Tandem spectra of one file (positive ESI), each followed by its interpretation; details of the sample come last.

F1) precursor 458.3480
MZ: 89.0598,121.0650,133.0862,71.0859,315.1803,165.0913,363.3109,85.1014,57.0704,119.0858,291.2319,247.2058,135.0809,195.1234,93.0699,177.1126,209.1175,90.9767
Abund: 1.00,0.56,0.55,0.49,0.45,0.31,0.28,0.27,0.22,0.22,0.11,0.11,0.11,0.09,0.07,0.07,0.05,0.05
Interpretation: Tentatively CCCCCCCCCc1ccc(OCCOCCOCCOCCOCCO)cc1 or a related isomer (C25H44O6, [M+NH4]+). Likely class: Benzene and substituted derivatives. Estimated probability 0.51. Observed at 5.9 min.
Possible structures for C25H44O6 [M+NH4]+ (probability): CCCCCCCCCc1ccc(OCCOCCOCCOCCOCCO)cc1 (0.17); CCCCCCC(C)(C)c1ccc(OCCOCCOCCOCCOCCO)cc1 (0.13); not listed (0.70)
Annotated peaks: 57.0704 C4H9+; 71.0859 C5H11+; 85.1014 C6H13+; 93.0699 C7H9+; 119.0858 C9H11+; 121.0650 C8H9O+; 135.0809 C9H11O+; 165.0913 C10H13O2+; 195.1234 C8H19O5+; 209.1175 C12H17O3+; 247.2058 C17H27O+; 315.1803 C16H27O6+; 363.3109 C20H43O5+ loss of C5H5NO

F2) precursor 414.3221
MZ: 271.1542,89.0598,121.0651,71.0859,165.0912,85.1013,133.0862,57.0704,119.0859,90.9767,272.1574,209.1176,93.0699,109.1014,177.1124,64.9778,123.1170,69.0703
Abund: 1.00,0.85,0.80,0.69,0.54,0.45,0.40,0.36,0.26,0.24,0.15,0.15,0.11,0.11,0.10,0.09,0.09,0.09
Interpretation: Tentatively nonoxynol 4, CCCCCCCCCc1ccc(OCCOCCOCCOCCO)cc1 or a related isomer (C23H40O5, [M+NH4]+). Estimated probability 0.51. Observed at 5.9 min.
Possible structures for C23H40O5 [M+NH4]+ (probability): CCCCCCC(C)(C)c1ccc(OCCOCCOCCOCCO)cc1 (0.30); nonoxynol 4, CCCCCCCCCc1ccc(OCCOCCOCCOCCO)cc1 (0.19); not listed (0.51)
Annotated peaks: 57.0704 C4H9+; 69.0703 C5H9+; 71.0859 C5H11+; 85.1013 C6H13+; 93.0699 C7H9+; 109.1014 C8H13+; 119.0859 C9H11+; 121.0651 C8H9O+; 123.1170 C9H15+; 165.0912 C10H13O2+; 209.1176 C12H17O3+; 271.1542 C14H23O5+

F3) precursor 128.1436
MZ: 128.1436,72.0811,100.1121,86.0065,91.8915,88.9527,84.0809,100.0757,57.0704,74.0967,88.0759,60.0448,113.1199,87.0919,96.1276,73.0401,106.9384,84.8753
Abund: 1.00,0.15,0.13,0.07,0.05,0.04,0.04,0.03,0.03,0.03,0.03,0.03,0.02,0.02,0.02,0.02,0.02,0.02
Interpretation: Ion C8H18N+, likely [M+H]+ of C8H17N; structure open. Estimated probability 0.83. Observed at 5.9 min.
Annotated peaks: 57.0704 C4H9+ loss of C4H9N; 72.0811 C4H10N+ loss of C4H8; 74.0967 C4H12N+ loss of C4H6; 84.0809 C5H10N+ loss of C3H8; 100.1121 C6H14N+ loss of C2H4; 128.1436 C8H18N+ (precursor)

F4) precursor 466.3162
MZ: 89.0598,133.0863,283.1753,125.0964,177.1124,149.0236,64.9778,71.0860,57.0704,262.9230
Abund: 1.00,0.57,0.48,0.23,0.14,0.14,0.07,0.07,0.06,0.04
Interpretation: Ion C26H44NO6+, likely [M+NH4]+ of C26H40O6; structure open. Estimated probability 0.78. Observed at 5.9 min.
Annotated peaks: 57.0704 C4H9+; 71.0860 C5H11+; 125.0964 C8H13O+; 149.0236 C8H5O3+

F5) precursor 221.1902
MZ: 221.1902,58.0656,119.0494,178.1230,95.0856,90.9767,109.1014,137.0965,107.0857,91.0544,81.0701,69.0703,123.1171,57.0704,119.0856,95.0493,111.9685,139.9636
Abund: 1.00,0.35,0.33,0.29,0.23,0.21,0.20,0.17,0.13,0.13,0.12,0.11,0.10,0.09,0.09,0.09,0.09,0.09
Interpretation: Ion C15H25O+, likely [M+H]+ of C15H24O; structure open. Estimated probability 0.81. Observed at 5.9 min.
Annotated peaks: 57.0704 C4H9+; 69.0703 C5H9+; 81.0701 C6H9+; 91.0544 C7H7+; 95.0493 C6H7O+; 95.0856 C7H11+; 107.0857 C8H11+; 109.1014 C8H13+; 119.0856 C9H11+; 123.1171 C9H15+ loss of C6H10O; 137.0965 C9H13O+ loss of C6H12; 221.1902 C15H25O+ (precursor)

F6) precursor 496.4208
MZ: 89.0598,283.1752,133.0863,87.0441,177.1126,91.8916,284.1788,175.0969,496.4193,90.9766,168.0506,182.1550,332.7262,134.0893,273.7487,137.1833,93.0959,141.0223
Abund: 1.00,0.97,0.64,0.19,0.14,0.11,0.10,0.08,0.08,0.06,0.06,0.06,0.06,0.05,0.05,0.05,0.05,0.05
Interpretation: Ion C26H58NO7+, likely [M+NH4]+ of C26H54O7; structure open. Estimated probability 0.88. Observed at 6.0 min.
Possible structures for C26H54O7 [M+NH4]+ (probability): 3,6,9,12,15,18-Hexaoxadotriacontan-1-ol, CCCCCCCCCCCCCCOCCOCCOCCOCCOCCOCCO (0.30); CCCCCCCCCCCCC(C)OCCOCCOCCOCCOCCOCCO (in silico) (0.07); not listed (0.63)
Annotated peaks: 87.0441 C4H7O2+; 168.0506 C4H10NO6+; 175.0969 C8H15O4+; 182.1550 C11H20NO+; 283.1752 C12H27O7+; 496.4193 C26H58NO7+ (precursor)

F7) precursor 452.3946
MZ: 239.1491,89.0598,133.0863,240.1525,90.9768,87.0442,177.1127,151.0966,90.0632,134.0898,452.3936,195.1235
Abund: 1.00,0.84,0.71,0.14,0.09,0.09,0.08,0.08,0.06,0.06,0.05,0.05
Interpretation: [M+NH4]+ of C24H50O6; probably CCCCCCCCCCCCCCOCCOCCOCCOCCOCCO or a near isomer. Likely class: Organooxygen compounds. Estimated probability 0.73. Observed at 6.0 min.
Possible structures for C24H50O6 [M+NH4]+ (probability): CCCCCCCCCCCCCCOCCOCCOCCOCCOCCO (0.73); not listed (0.27)
Annotated peaks: 87.0442 C4H7O2+; 151.0966 C6H15O4+; 195.1235 C8H19O5+; 239.1491 C10H23O6+; 452.3936 C24H54NO6+ (precursor)

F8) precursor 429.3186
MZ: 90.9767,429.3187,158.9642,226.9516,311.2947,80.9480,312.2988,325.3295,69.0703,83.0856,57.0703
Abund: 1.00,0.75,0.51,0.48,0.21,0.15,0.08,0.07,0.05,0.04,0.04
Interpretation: Composition C22H46NaO6+; not identified further. This ion alone may not settle the call. Some main peaks are unassigned, so the spectrum may be mixed. Observed at 6.0 min.

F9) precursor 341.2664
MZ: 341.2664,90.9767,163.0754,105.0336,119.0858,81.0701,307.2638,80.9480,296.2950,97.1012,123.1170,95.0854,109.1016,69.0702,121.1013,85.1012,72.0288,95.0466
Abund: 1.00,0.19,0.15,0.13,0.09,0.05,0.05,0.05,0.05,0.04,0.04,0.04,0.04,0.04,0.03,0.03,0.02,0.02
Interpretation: Composition C18H38NaO4+; not identified further. This ion alone may not settle the call. Observed at 6.0 min.

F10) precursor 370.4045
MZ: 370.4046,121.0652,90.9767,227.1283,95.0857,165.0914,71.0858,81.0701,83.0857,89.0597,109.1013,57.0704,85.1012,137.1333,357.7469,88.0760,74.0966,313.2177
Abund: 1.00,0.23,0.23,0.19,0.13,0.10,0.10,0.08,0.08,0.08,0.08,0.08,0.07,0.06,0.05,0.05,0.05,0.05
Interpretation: By mass alone: 165.0914 C10H13O2+, 121.0652 C8H9O+, 109.1013 C8H13+, 95.0857 C7H11+, 89.0597 C4H9O2+, 88.0760 C4H10NO+, 85.1012 C6H13+, 83.0857 C6H11+, 81.0701 C6H9+, 74.0966 C4H12N+, 71.0858 C5H11+, 57.0704 C4H9+. Possible markers: 89.0597 (polyethylene glycol unit). Observed at 6.0 min.

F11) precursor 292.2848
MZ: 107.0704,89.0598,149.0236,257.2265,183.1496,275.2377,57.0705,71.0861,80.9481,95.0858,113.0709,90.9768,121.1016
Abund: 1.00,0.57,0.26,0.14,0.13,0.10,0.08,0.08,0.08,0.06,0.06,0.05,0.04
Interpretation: Ion C16H38NO3+, likely [M+NH4]+ of C16H34O3; structure open. Estimated probability 0.84. Observed at 6.0 min.
Possible structures for C16H34O3 [M+NH4]+ (probability): 2-(2-dodecoxyethoxy)ethanol, CCCCCCCCCCCCOCCOCCO (0.37); not listed (0.63)
Annotated peaks: 57.0705 C4H9+; 71.0861 C5H11+; 95.0858 C7H11+; 107.0704 C4H11O3+; 121.1016 C9H13+

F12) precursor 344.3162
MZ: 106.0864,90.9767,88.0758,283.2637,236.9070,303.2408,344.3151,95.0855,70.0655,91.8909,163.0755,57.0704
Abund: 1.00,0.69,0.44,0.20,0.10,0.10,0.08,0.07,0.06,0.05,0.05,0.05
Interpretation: Tentatively N,N-bis(2-hydroxyethyl)hexadecanamide, CCCCCCCCCCCCCCCC(=O)N(CCO)CCO or a related isomer (C20H41NO3, [M+H]+). Likely class: Fatty Acyls. Estimated probability 0.62. Observed at 6.1 min.
Possible structures for C20H41NO3 [M+H]+ (probability): N,N-bis(2-hydroxyethyl)hexadecanamide, CCCCCCCCCCCCCCCC(=O)N(CCO)CCO (0.62); not listed (0.38)
Annotated peaks: 57.0704 C4H9+; 70.0655 C4H8N+; 88.0758 C4H10NO+; 95.0855 C7H11+; 106.0864 C4H12NO2+; 283.2637 C18H35O2+ loss of C2H7NO; 344.3151 C20H42NO3+ (precursor)

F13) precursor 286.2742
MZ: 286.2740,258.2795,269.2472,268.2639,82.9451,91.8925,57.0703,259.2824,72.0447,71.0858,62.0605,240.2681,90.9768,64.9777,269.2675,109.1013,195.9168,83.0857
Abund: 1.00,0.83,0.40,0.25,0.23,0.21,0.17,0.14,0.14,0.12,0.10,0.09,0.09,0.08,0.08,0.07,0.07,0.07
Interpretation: Ion C17H36NO2+, likely [M+H]+ of C17H35NO2; structure open. Estimated probability 0.70. Observed at 6.1 min.
Annotated peaks: 57.0703 C4H9+; 62.0605 C2H8NO+; 71.0858 C5H11+; 72.0447 C3H6NO+; 83.0857 C6H11+; 109.1013 C8H13+; 240.2681 C16H34N+ loss of CH2O2; 258.2795 C16H36NO+ loss of CO; 268.2639 C17H34NO+ loss of H2O; 269.2472 C17H33O2+ loss of NH3; 286.2740 C17H36NO2+ (precursor)

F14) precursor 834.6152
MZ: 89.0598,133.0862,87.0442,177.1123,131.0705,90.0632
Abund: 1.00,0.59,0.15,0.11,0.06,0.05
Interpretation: Tentatively CCCCCCCCCCCCCOCCOCCOCCOCCOCCOCCOCCOCCOCCOCCOCCOCCOCCOCCO or a related isomer (C41H84O15, [M+NH4]+). Estimated probability 0.67. Observed at 6.1 min.
Possible structures for C41H84O15 [M+NH4]+ (probability): CCCCCCCCCCCCCOCCOCCOCCOCCOCCOCCOCCOCCOCCOCCOCCOCCOCCOCCO (0.67); not listed (0.33)
Annotated peaks: 87.0442 C4H7O2+; 89.0598 C4H9O2+; 131.0705 C6H11O3+; 133.0862 C6H13O3+; 177.1123 C8H17O4+

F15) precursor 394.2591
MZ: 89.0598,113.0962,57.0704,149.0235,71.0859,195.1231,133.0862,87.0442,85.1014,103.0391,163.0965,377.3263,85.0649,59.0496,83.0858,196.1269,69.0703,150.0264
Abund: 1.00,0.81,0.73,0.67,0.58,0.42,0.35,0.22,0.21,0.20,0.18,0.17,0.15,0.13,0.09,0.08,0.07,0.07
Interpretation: Ion C22H36NO5+, likely [M+NH4]+ of C22H32O5; structure open. Estimated probability 0.81. Observed at 6.1 min.
Annotated peaks: 57.0704 C4H9+; 59.0496 C3H7O+; 69.0703 C5H9+; 71.0859 C5H11+; 83.0858 C6H11+; 85.0649 C5H9O+; 85.1014 C6H13+; 87.0442 C4H7O2+; 103.0391 C4H7O3+; 113.0962 C7H13O+; 149.0235 C8H5O3+; 163.0965 C7H15O4+; 195.1231 C8H19O5+

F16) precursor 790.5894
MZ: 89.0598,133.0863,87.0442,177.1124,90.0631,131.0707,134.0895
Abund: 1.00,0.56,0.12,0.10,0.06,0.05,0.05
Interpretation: Tentative composition C39H84NO14+. Estimated probability 0.58. Observed at 6.1 min.
Possible structures for C39H80O14 [M+NH4]+ (probability): CCCCCCCCCCCCCOCCOCCOCCOCCOCCOCCOCCOCCOCCOCCOCCOCCOCCO (0.47); not listed (0.53)
Annotated peaks: 87.0442 C4H7O2+; 89.0598 C4H9O2+; 131.0707 C6H11O3+; 133.0863 C6H13O3+; 177.1124 C8H17O4+

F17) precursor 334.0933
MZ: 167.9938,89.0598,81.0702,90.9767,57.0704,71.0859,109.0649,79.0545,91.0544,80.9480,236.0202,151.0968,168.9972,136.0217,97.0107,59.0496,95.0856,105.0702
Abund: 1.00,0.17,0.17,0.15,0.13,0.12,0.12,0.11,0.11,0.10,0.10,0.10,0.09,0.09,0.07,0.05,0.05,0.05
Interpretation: Formula candidates: C17H20NO2S2+, score 0.58. If right, neutral C17H19NO2S2, [M+H]+. Under C17H20NO2S2+: peaks explained: 236.0202 C11H10NOS2+, 167.9938 C7H6NS2+, 136.0217 C7H6NS+, 109.0649 C7H9O+, 105.0702 C8H9+, 97.0107 C5H5S+, 95.0856 C7H11+, 91.0544 C7H7+, 81.0702 C6H9+, 79.0545 C6H7+, 71.0859 C5H11+, 59.0496 C3H7O+, 57.0704 C4H9+. Observed at 6.2 min.

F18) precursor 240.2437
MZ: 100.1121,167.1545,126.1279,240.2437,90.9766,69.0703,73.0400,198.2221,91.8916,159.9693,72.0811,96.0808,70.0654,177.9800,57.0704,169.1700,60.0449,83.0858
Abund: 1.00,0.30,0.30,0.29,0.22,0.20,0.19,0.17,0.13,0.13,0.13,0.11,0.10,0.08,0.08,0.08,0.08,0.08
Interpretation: Ion C14H30N3+, likely [M+H]+ of C14H29N3; structure open. Estimated probability 0.84. Observed at 6.2 min.
Annotated peaks: 57.0704 C4H9+; 69.0703 C5H9+; 70.0654 C4H8N+; 72.0811 C4H10N+; 83.0858 C6H11+; 96.0808 C6H10N+; 100.1121 C6H14N+; 126.1279 C8H16N+; 167.1545 C10H19N2+ loss of C4H11N; 169.1700 C10H21N2+ loss of C4H9N; 198.2221 C13H28N+ loss of CH2N2; 240.2437 C14H30N3+ (precursor)

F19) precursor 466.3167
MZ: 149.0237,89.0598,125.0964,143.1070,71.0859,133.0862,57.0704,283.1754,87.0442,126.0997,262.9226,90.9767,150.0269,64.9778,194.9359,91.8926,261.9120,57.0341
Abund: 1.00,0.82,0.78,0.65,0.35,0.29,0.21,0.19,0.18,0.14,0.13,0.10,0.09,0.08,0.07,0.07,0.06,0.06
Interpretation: Ion C26H44NO6+, likely [M+NH4]+ of C26H40O6; structure open. Estimated probability 0.78. Observed at 6.3 min.
Annotated peaks: 57.0341 C3H5O+; 57.0704 C4H9+; 71.0859 C5H11+; 87.0442 C4H7O2+; 125.0964 C8H13O+; 143.1070 C8H15O2+; 149.0237 C8H5O3+

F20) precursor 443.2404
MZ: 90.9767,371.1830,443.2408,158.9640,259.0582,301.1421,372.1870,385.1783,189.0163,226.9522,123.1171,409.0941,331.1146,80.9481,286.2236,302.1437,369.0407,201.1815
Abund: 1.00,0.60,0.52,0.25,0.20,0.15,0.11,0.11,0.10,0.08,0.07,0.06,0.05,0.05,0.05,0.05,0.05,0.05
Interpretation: Tentative composition C24H36NaO6+. A better scan would help confirm this. Observed at 6.3 min.

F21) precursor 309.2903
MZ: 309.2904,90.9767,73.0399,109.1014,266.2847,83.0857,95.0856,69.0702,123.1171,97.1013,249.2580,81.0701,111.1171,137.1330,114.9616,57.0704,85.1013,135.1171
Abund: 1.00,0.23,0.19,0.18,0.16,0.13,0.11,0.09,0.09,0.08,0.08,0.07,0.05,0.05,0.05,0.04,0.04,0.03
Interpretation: Tentative composition C19H37N2O+. This ion alone may not settle the call. Estimated probability 0.76. Observed at 6.3 min.
Annotated peaks: 57.0704 C4H9+; 69.0702 C5H9+; 73.0399 C2H5N2O+; 81.0701 C6H9+; 83.0857 C6H11+; 85.1013 C6H13+; 95.0856 C7H11+; 97.1013 C7H13+; 109.1014 C8H13+; 111.1171 C8H15+; 123.1171 C9H15+; 135.1171 C10H15+; 137.1330 C10H17+; 249.2580 C18H33+ loss of CH4N2O; 266.2847 C18H36N+ loss of HNCO; 309.2904 C19H37N2O+ (precursor)

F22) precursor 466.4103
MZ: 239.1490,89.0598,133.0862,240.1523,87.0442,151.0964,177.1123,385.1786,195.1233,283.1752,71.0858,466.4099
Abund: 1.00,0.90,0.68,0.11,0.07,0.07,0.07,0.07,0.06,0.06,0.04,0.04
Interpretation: Ion C25H56NO6+, likely [M+NH4]+ of C25H52O6; structure open. Estimated probability 0.87. Observed at 6.3 min.
Possible structures for C25H52O6 [M+NH4]+ (probability): CCCCCCCCCCCCCCCOCCOCCOCCOCCOCCO (0.29); CCCCCCCCCCCCCC(C)OCCOCCOCCOCCOCCO (in silico) (0.06); not listed (0.65)
Annotated peaks: 71.0858 C5H11+; 87.0442 C4H7O2+; 151.0964 C6H15O4+; 195.1233 C8H19O5+; 239.1490 C10H23O6+; 466.4099 C25H56NO6+ (precursor)

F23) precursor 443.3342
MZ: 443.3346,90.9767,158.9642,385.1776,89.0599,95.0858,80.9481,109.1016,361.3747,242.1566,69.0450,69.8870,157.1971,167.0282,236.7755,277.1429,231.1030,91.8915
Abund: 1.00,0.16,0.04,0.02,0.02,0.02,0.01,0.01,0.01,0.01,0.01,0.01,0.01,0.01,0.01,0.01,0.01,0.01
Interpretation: By mass alone: 109.1016 C8H13+, 95.0858 C7H11+, 89.0599 C4H9O2+, 69.0450 C3H5N2+. Observed at 6.3 min.

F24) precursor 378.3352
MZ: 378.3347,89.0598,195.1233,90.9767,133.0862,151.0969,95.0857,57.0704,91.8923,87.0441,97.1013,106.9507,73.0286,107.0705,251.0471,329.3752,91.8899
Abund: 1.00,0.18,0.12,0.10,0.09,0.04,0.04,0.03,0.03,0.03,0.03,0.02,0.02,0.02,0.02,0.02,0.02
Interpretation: Ion C22H45NNaO2+, likely [M+Na]+ of C22H45NO2; structure open. This ion alone may not settle the call. Estimated probability 0.75. Observed at 6.5 min.
Annotated peaks: 57.0704 C4H9+; 73.0286 C3H5O2+; 87.0441 C4H7O2+; 95.0857 C7H11+; 97.1013 C7H13+; 378.3347 C22H45NNaO2+ (precursor)

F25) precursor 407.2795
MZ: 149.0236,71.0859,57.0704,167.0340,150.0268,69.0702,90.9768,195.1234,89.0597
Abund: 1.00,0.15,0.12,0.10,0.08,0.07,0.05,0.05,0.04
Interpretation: Ion C24H39O5+, likely [M+H]+ of C24H38O5; structure open. Estimated probability 0.86. Observed at 6.5 min.
Annotated peaks: 57.0704 C4H9+; 69.0702 C5H9+; 71.0859 C5H11+; 149.0236 C8H5O3+; 167.0340 C8H7O4+; 195.1234 C8H19O5+

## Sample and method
Mass spectrometer: Q Exactive
Study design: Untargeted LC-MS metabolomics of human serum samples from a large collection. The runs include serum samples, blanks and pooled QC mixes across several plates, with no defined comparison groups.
Run type: blank
Title: U19 T1000 Serum Untargeted Metabolomics
Tags: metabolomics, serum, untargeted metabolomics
